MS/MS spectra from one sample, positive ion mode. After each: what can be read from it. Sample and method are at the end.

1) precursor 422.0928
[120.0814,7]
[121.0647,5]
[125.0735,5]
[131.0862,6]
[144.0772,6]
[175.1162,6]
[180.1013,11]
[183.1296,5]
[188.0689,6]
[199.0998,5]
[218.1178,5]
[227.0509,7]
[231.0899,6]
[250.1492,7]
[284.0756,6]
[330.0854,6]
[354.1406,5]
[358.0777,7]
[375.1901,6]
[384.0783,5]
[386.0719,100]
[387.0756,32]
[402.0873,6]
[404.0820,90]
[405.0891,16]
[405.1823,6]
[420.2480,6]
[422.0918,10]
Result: Precursor loses H2O to 404.0820, 2 H2O to 386.0719. By mass alone: 131.0862 C10H11+, 120.0814 C8H10N+. Formula candidates: C19H15F3N3O5+ (score 0.21, explains 86%). RT 270 s.

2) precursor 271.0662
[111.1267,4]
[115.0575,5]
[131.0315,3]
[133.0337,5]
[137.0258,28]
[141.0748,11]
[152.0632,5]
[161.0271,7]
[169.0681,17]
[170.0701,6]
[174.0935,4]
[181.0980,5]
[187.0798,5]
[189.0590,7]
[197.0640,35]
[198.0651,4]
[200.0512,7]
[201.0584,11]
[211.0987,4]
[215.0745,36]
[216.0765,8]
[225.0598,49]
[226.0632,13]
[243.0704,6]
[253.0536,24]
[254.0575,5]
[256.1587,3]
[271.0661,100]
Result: Precursor loses CO to 243.0704, CH2O2 to 225.0598. RT 267 s.

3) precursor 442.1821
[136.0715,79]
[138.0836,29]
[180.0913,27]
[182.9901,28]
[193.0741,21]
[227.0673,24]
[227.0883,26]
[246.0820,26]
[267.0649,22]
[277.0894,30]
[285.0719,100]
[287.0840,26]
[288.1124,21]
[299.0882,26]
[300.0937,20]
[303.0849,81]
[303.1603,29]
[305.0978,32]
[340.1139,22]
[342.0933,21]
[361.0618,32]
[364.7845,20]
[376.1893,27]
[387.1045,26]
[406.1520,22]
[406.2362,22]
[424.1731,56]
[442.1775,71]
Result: Precursor loses H2O to 424.1731. RT 272 s.

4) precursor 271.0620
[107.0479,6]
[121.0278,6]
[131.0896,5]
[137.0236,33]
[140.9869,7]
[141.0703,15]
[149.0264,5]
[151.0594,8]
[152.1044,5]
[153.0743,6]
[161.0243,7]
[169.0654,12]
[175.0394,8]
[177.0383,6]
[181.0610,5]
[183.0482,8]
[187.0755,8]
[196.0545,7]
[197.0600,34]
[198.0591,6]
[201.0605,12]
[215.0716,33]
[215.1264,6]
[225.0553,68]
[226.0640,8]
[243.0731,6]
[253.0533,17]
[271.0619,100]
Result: Precursor loses CH2O2 to 225.0553, C2H2O3 to 197.0600. By mass alone: 141.0703 C11H9+. RT 269 s.

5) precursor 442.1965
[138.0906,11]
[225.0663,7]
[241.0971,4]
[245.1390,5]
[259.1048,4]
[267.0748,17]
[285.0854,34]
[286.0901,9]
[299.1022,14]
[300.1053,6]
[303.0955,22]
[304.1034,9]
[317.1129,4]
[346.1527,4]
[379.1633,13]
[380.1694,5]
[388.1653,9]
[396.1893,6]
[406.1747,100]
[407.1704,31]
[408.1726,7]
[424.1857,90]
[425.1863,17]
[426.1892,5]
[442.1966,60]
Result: C23H28N3O6+; most likely C23H27N3O6 as [M+H]+. No structure assigned. Confidence 0.87. RT 277 s.
Peak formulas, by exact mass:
- 442.1966 C23H28N3O6+ precursor
- 424.1857 C23H26N3O5+ (H2O lost)
- 406.1747 C23H24N3O4+ (2 H2O lost)
- 396.1893 C22H26N3O4+ (CH2O2 lost)
- 388.1653 C23H22N3O3+ (3 H2O lost)
- 379.1633 C22H23N2O4+ (CH5NO2 lost)
- 346.1527 C21H20N3O2+ (C2H8O4 lost)
- 317.1129 C16H17N2O5+
- 303.0955 C15H15N2O5+
- 299.1022 C16H15N2O4+
- 285.0854 C15H13N2O4+
- 267.0748 C15H11N2O3+
- 259.1048 C14H15N2O3+
- 245.1390 C12H21O5+
- 241.0971 C14H13N2O2+
- 225.0663 C13H9N2O2+
- 138.0906 C8H12NO+

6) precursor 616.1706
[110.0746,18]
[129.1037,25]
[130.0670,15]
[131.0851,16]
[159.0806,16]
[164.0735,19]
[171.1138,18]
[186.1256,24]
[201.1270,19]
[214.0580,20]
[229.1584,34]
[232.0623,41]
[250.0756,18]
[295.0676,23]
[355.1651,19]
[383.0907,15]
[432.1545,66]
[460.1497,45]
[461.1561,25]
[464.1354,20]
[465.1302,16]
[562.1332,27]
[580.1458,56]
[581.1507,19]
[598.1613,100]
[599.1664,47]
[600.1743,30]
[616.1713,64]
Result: Precursor loses H2O to 598.1613, 2 H2O to 580.1458. By mass alone: 131.0851 C10H11+. Formula candidates: C32H27FN3O9+ (score 0.25, explains 96%); C29H28F2N3O10+ (score 0.25, explains 96%); C31H30F3NO7P+ (score 0.25, explains 96%). RT 267 s.

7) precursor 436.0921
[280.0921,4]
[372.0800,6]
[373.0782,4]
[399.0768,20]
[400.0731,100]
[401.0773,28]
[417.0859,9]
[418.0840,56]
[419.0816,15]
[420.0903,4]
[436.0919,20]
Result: Formula candidates: C19H16F2N3O7+ (score 0.19, explains 69%). RT 274 s.

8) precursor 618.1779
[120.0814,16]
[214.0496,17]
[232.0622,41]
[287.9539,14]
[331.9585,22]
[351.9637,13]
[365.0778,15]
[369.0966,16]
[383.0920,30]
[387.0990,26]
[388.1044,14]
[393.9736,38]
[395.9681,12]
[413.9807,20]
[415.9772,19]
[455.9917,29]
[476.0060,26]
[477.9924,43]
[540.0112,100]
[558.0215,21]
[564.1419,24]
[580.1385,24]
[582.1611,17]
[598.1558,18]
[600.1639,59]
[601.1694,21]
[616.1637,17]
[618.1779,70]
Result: Precursor loses H2O to 600.1639, 3 H2O to 564.1419. By mass alone: 120.0814 C8H10N+. RT 264 s.

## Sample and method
Organism: Homo sapiens
Acquired on: maXis
Preparation in this study: C18 reversed-phase LC-MS/MS, positive polarity, maXis instrument.
Sample: material: stool; method: C18 LC-MS/MS, positive mode, maXis; clinical group: inflammatory bowel disease
Data set: IBD Biobank Stool Samples - C18-LC-MS/MS Positive Polarity
MassIVE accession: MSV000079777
